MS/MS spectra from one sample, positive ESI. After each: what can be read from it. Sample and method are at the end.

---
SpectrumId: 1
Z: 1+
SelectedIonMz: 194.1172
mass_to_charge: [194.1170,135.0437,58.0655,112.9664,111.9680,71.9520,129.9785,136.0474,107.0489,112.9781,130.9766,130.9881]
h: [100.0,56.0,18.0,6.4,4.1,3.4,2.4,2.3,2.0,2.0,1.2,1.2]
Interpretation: The ion is C11H16NO2+. This scan alone may not settle the call. It comes off at 427 s.
Candidates for C11H16NO2 [M]+, with the chance of each: (4-carboxyphenyl)methyl-trimethylazanium, C[N+](C)(C)Cc1ccc(C(=O)O)cc1, p=47%; none of these, p=53%
Fragment ions: 194.1170 C11H16NO2+ precursor; 135.0437 C8H7O2+; 58.0655 C3H8N+

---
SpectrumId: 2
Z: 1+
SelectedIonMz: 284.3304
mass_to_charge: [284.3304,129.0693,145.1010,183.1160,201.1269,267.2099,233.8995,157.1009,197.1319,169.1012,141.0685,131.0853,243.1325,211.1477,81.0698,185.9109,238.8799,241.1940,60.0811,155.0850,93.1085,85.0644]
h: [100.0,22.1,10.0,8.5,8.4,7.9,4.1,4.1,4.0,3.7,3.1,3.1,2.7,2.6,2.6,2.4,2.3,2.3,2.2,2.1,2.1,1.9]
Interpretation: The ion is C19H42N+. This scan alone may not settle the call. It comes off at 427 s.

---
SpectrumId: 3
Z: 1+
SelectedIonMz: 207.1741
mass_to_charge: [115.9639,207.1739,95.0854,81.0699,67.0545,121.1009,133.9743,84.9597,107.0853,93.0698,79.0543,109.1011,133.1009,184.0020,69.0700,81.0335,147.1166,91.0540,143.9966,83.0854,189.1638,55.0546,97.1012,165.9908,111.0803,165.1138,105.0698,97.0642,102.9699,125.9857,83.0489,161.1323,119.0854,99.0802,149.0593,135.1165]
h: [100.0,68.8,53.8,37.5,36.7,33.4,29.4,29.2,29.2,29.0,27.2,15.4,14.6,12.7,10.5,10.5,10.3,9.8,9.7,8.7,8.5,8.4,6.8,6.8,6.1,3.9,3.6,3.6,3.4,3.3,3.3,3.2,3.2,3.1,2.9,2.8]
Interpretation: The ion is C14H23O+. It comes off at 427 s.
Fragment ions: 207.1739 C14H23O+ precursor; 189.1638 C14H21+; 147.1166 C11H15+; 133.1009 C10H13+; 121.1009 C9H13+; 111.0803 C7H11O+; 109.1011 C8H13+; 107.0853 C8H11+; 97.1012 C7H13+; 95.0854 C7H11+; 93.0698 C7H9+; 91.0540 C7H7+; 83.0854 C6H11+; 81.0699 C6H9+; 81.0335 C5H5O+; 79.0543 C6H7+; 69.0700 C5H9+; 67.0545 C5H7+; 55.0546 C4H7+

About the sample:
Organism: Mus musculus
Instrument: Q Exactive
Study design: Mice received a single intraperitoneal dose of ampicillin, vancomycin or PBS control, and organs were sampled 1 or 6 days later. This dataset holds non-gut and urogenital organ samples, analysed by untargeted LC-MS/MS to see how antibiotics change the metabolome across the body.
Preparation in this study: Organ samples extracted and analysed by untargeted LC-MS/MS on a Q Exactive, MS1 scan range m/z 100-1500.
Material: heart
Sex: female
Study: ABX 3D Mouse Plates 22-28
Repository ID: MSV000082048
